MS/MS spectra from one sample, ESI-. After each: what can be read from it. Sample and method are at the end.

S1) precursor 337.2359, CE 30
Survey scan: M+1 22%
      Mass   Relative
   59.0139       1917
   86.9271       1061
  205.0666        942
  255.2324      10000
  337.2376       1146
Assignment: Best ion formula, uncertain: C18H34NaO4-. Another ion of the same compound would help confirm this. tR 1408 s.
Fragment ions: m/z 337.2376 precursor; m/z 255.2324 C16H31O2- loss of C2H3NaO2; m/z 59.0139 C2H3O2-

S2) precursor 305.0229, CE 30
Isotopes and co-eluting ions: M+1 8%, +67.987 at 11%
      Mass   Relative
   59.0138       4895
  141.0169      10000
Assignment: Likely salt cluster ion: C8H12O8Na3-. tR 1407 s.

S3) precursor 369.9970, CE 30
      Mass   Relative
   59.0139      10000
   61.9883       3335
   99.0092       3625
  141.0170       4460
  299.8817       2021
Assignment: Not annotated. The spectrum may be mixed. tR 1408 s.

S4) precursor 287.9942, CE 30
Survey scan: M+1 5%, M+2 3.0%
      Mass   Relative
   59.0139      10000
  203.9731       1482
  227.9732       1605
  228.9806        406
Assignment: Neutral losses: C2H4O2 to 227.9732. Candidate ion formulas, none certain: C8H8N3O5P2- (score 0.69, explains 100%). If right, neutral C8H9N3O5P2, [M-H]-. If C8H8N3O5P2-: fragments: 227.9732 C6H4N3O3P2-, 203.9731 C4H4N3O3P2-, 59.0139 C2H3O2-. tR 1406 s.

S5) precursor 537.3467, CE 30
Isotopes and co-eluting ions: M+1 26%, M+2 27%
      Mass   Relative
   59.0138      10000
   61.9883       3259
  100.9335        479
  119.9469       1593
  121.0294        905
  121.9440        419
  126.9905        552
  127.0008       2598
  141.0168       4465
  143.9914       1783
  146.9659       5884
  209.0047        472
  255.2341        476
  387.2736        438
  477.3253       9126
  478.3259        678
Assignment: Neutral losses: C2H4O2 to 477.3253. tR 1406 s.

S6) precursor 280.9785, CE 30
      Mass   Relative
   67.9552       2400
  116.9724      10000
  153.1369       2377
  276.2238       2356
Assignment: Reads as inorganic or metal-containing ion. The spectrum may be mixed. tR 1407 s.

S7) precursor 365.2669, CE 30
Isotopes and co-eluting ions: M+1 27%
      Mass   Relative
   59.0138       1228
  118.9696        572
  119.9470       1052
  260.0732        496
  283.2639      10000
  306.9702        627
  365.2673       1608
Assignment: Best ion formula, uncertain: C20H38NaO4-. Another ion of the same compound would help confirm this. tR 1407 s.
Fragment ions: m/z 365.2673 precursor; m/z 283.2639 C18H35O2- loss of C2H3NaO2; m/z 59.0138 C2H3O2-

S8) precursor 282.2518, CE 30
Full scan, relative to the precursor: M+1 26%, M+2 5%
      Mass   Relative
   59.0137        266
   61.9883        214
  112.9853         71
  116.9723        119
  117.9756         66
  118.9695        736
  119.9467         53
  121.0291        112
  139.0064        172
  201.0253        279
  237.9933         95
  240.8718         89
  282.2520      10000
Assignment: Best ion formula, uncertain: C18H33O2-. The selected precursor is its M+1 isotope peak. tR 1405 s.

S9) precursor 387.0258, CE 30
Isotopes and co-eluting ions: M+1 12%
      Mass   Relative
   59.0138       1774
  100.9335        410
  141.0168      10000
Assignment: Likely salt cluster ion: C10H15O10Na4-. tR 1408 s.

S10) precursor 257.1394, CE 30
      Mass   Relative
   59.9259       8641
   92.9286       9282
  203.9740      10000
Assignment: Best ion formula, uncertain: C13H21O5-. This scan alone may not settle the call. The spectrum may be mixed. tR 1405 s.

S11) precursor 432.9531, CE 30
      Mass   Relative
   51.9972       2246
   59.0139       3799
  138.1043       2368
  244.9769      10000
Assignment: Reads as inorganic or metal-containing ion. This scan alone may not settle the call. The spectrum may be mixed. tR 1407 s.

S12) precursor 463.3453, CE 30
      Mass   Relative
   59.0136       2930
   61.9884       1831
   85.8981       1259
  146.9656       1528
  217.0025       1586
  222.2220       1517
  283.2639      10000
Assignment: Candidate ion formulas, none certain: C25H51O5S- (score 0.16, explains 44%); C27H48N2O2P- (score 0.13, explains 44%). The spectrum may be mixed. tR 1407 s.

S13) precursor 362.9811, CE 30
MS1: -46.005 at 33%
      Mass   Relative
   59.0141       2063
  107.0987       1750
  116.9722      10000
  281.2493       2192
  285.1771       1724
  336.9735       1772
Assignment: Likely salt cluster ion: C8H12O8ClNa4-. tR 1407 s.

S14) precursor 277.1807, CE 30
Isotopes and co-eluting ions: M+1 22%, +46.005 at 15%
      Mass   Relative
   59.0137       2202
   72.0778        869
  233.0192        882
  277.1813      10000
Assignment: Ion C17H25O3-, likely [M-H]- of C17H26O3; structure open. tR 1407 s.
Fragment ions: m/z 277.1813 precursor; m/z 59.0137 C2H3O2-

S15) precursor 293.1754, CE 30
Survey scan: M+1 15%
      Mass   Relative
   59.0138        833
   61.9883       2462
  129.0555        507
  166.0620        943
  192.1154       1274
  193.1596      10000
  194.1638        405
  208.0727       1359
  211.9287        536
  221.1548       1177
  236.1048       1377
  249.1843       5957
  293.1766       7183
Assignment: Ion formula C17H25O4-; adduct and structure open. This scan alone may not settle the call. tR 1407 s.
Fragment ions: m/z 293.1766 precursor; m/z 236.1048 C13H16O4-•; m/z 221.1548 C14H21O2- loss of C3H4O2; m/z 193.1596 C13H21O-; m/z 192.1154 C12H16O2-•; m/z 129.0555 C6H9O3-; m/z 59.0138 C2H3O2-

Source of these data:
Sample origin: Caenorhabditis elegans
Acquired on: Thermo Orbitrap ID-X Tribrid
Preparation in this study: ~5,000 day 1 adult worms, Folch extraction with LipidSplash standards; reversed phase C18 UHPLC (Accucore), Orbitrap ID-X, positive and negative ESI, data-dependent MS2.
Genotype: osm-8(dr170) mutant
Time: day 1 adult
Method: negative mode lipidomics, C18
Medium: NGM plates with OP50, 51 mM NaCl
Material: whole worms (day 1 adults)
Title: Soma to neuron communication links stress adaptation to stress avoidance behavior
